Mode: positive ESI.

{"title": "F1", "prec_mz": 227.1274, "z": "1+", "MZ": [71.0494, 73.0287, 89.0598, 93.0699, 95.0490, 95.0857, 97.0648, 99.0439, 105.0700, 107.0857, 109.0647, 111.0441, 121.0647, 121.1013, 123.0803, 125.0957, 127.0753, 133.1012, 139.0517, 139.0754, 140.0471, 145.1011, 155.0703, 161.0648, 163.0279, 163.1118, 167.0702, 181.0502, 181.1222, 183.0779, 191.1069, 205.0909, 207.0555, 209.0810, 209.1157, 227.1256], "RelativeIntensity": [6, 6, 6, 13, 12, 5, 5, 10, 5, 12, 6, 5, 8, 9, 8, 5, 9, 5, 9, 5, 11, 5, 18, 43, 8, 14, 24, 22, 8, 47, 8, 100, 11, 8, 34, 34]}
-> Mass differences fit CH2O2 + H2O to 163.1118. Main product ions: 167.0702 C9H11O3+, 163.1118 C11H15O+, 155.0703 C8H11O3+, 107.0857 C8H11+, 95.0490 C6H7O+, 93.0699 C7H9+. C12H19O4+; most likely C12H18O4 as [M+H]+. No structure assigned. Eluted at 2.4 min.

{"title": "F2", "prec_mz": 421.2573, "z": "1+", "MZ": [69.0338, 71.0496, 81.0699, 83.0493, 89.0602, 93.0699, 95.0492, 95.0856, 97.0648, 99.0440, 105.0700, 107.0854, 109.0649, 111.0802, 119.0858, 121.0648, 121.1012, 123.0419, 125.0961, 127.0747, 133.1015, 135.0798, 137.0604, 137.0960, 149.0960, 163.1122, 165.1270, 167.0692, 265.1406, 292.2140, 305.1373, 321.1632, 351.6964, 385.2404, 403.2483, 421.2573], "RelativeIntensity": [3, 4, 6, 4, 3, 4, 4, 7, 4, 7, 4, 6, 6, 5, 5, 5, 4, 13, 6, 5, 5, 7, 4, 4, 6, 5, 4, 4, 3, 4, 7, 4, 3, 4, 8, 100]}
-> Mass differences fit C5H7NO3 to 292.2140. By mass alone: 125.0961 C8H13O+, 107.0854 C8H11+, 99.0440 C5H7O2+, 95.0856 C7H11+, 81.0699 C6H9+. Tentative formulas, best first: C23H34N4NaO2+ (90% of fragment height). Eluted at 3.5 min.

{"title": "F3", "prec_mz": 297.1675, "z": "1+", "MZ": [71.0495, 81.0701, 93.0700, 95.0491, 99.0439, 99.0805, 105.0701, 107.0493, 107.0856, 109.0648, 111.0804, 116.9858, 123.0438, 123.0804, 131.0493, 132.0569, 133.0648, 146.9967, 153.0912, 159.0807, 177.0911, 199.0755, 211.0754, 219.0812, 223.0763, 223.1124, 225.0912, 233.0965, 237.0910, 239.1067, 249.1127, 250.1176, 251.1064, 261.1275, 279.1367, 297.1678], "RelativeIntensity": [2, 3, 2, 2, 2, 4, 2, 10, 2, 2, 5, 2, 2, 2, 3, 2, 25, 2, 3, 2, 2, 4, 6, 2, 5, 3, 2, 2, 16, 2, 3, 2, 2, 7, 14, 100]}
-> By mass alone: 123.0438 C7H7O2+, 111.0804 C7H11O+, 107.0856 C8H11+, 99.0805 C6H11O+, 81.0701 C6H9+. Eluted at 2.7 min.

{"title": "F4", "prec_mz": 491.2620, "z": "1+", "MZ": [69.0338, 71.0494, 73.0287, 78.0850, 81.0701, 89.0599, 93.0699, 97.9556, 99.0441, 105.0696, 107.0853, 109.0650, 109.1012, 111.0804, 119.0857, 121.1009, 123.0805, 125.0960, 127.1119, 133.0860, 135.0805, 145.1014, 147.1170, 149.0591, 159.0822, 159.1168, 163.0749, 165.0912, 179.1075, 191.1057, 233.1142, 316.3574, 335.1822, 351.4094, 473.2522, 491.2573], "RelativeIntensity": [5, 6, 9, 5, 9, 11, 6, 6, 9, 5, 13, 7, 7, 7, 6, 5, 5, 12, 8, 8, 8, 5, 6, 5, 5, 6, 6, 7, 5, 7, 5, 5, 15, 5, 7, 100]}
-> Mass differences fit H2O to 473.2522. By mass alone: 125.0960 C8H13O+, 107.0853 C8H11+, 89.0599 C4H9O2+, 81.0701 C6H9+, 73.0287 C3H5O2+. Tentative formulas, best first: C25H40NaO8+ (95% of fragment height). Eluted at 3.7 min.

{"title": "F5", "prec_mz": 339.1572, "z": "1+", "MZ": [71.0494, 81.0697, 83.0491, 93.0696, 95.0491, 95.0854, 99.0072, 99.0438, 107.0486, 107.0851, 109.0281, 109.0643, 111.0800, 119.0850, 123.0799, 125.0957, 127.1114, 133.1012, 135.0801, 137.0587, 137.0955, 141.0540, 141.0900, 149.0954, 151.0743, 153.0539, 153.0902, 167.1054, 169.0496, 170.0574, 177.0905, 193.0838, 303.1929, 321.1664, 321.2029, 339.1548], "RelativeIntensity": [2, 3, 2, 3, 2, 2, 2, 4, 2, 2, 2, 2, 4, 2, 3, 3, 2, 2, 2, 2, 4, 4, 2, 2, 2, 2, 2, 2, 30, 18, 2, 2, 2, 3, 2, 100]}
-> By mass alone: 169.0496 C8H9O4+, 125.0957 C8H13O+, 99.0438 C5H7O2+, 93.0696 C7H9+, 81.0697 C6H9+. Eluted at 3.3 min.

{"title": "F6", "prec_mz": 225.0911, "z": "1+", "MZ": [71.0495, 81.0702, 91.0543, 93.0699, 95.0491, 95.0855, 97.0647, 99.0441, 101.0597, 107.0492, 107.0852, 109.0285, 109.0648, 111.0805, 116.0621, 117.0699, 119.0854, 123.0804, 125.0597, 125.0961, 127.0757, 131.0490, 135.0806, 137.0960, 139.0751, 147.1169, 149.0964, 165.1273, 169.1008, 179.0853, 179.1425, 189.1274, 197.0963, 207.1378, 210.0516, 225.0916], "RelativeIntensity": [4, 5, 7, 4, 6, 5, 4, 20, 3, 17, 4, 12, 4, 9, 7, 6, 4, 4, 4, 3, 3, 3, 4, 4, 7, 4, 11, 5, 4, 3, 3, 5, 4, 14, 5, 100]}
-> Mass differences fit CO to 197.0963, CH2O2 to 179.0853. Fragment formulas: 109.0285 C6H5O2+, 107.0492 C7H7O+, 99.0441 C5H7O2+. C15H13O2+; most likely C15H12O2 as [M+H]+. No structure assigned. Eluted at 3.1 min.

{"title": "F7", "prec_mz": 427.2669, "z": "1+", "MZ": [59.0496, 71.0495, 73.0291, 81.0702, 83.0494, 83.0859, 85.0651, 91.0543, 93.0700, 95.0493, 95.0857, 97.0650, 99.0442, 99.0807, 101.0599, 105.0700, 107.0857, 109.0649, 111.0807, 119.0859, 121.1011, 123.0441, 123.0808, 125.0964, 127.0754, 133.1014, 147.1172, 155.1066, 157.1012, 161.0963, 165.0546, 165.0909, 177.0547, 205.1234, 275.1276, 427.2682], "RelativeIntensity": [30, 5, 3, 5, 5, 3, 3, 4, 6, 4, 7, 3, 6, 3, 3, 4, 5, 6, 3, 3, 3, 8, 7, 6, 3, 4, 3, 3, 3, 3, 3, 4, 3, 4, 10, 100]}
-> By mass alone: 123.0808 C8H11O+, 123.0441 C7H7O2+, 109.0649 C7H9O+, 95.0857 C7H11+, 59.0496 C3H7O+. Eluted at 3.7 min.

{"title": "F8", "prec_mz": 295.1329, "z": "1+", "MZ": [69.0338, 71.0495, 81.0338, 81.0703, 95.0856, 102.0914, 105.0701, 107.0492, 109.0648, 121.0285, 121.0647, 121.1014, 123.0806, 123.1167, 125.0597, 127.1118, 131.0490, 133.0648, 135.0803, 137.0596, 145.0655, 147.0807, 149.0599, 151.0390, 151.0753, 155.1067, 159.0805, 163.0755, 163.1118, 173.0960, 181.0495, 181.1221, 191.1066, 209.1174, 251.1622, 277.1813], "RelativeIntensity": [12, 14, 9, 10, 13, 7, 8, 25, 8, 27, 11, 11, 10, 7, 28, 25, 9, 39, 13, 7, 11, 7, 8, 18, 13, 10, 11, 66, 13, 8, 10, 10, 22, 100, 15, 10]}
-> Fragments: 163.0755 C10H11O2+, 133.0648 C9H9O+, 125.0597 C7H9O2+, 121.0285 C7H5O2+. Best ion formula, uncertain: C19H19O3+. (p = 0.56). Eluted at 2.8 min.

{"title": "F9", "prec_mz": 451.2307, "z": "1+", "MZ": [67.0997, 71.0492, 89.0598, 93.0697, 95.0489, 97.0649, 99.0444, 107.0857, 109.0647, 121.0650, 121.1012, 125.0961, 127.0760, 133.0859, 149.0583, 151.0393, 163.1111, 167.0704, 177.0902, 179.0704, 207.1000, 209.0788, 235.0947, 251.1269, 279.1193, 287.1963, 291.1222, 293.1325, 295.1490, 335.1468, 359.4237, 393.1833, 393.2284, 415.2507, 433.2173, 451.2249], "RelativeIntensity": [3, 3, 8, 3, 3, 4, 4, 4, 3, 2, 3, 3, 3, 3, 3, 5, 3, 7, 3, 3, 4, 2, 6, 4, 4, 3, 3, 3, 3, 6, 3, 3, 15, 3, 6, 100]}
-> By mass alone: 167.0704 C9H11O3+, 107.0857 C8H11+, 99.0444 C5H7O2+, 97.0649 C6H9O+, 89.0598 C4H9O2+. Eluted at 3.2 min.

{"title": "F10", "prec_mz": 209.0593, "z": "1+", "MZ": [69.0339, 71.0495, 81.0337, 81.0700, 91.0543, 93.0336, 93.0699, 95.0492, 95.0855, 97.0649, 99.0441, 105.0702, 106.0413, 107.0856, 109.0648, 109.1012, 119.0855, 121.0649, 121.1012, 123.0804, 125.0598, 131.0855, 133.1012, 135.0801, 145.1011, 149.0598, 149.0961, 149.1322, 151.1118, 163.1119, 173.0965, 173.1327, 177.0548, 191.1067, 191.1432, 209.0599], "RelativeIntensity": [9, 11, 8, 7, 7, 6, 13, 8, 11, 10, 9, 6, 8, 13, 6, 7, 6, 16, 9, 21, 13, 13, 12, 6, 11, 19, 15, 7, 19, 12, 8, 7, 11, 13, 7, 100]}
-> By mass alone: 131.0855 C10H11+, 121.0649 C8H9O+, 97.0649 C6H9O+, 95.0855 C7H11+, 71.0495 C4H7O+. Eluted at 3.8 min.

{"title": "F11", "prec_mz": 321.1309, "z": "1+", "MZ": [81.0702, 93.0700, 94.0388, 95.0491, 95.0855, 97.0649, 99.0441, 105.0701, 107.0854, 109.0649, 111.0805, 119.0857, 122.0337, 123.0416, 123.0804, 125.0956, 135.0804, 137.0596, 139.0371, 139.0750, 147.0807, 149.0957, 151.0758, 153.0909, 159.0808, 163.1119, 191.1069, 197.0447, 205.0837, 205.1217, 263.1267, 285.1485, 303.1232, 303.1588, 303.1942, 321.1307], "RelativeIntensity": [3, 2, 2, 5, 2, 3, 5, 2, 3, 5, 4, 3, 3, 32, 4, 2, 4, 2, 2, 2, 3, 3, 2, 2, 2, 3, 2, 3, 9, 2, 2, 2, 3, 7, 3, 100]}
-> Main product ions: 205.0837 C10H14NaO3+, 123.0416 C5H8NaO2+. C15H22NaO6+; most likely C15H22O6 as [M+Na]+. No structure assigned. (p = 0.88). Eluted at 2.8 min.

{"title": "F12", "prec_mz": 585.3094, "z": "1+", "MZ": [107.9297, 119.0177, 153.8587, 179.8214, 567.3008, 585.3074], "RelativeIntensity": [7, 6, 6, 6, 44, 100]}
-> Tentative formulas, best first: C30H51O7P2+ (54% of fragment height). If right, neutral C30H50O7P2, [M+H]+. Eluted at 2.6 min.

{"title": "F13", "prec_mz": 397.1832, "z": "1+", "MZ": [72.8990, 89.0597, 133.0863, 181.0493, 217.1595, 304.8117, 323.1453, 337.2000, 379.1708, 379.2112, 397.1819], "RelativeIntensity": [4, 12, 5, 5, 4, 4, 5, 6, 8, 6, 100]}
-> Best ion formula, uncertain: C18H30NaO8+. Eluted at 2.4 min.

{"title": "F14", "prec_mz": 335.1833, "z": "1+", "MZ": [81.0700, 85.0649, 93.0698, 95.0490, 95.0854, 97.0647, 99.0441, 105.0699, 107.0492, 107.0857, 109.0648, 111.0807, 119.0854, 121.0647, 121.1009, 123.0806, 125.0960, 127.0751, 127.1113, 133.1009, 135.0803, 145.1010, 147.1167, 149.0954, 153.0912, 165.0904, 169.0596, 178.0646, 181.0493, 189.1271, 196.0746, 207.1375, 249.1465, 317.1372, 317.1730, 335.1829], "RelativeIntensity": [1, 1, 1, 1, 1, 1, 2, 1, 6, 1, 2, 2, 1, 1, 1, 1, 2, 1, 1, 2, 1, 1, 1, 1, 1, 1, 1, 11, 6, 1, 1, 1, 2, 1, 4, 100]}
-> Mass differences fit H2O to 317.1730. C17H28NaO5+; most likely C17H28O5 as [M+Na]+. No structure assigned. This scan alone may not settle the call. (p = 0.74). Eluted at 3.3 min.
Candidates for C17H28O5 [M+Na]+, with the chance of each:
  Neomethynolide, CC1CC(C)C(O)C(C)C(=O)OC(C(C)O)C(C)C=CC1=O: 0.12
  Methynolide, CCC1OC(=O)C(C)C(O)C(C)CC(C)C(=O)C=CC1(C)O: 0.04
  CC1=CCCC(C)(O)C(C)OC(=O)C=CC(C)(O)CCC1O (in silico): 0.04
  not listed: 0.80

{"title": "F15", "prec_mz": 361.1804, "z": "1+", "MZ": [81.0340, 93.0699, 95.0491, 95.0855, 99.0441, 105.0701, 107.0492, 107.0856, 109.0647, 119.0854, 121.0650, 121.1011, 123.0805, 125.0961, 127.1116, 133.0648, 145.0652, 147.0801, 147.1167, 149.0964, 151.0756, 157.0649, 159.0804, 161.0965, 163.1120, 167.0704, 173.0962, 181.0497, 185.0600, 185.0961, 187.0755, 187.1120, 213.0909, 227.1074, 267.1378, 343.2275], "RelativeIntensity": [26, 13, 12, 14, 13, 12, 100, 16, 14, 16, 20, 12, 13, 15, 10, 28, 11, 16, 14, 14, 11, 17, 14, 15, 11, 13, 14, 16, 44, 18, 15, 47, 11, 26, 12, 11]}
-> Tentative formulas, best first: C24H25O3+ (96% of fragment height). Under C24H25O3+: peaks explained: 187.1120 C13H15O+, 185.0600 C12H9O2+, 107.0492 C7H7O+. Eluted at 3.4 min.

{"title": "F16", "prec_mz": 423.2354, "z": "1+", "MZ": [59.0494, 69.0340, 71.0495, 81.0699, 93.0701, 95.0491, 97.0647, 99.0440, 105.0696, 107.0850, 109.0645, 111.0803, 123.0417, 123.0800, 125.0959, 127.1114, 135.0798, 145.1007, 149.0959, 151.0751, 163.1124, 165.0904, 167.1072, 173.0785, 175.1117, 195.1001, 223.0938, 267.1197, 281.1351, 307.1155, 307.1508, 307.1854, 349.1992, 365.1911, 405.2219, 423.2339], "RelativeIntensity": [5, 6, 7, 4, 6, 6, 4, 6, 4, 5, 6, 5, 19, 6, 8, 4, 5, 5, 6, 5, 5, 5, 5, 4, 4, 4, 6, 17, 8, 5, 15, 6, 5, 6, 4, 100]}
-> Best ion formula, uncertain: C21H36NaO7+. (p = 0.61). Eluted at 3.5 min.

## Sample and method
Sample origin: Homo sapiens
Acquired on: Q Exactive
Clinical group: Staphylococcus aureus device infection
Method: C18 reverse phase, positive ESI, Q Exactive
Treatment: bacteriophage therapy with antibiotics
Material: skin swab
Extract: ethanol-water (1:1)
Time: day 11
Project: Bacteriophage
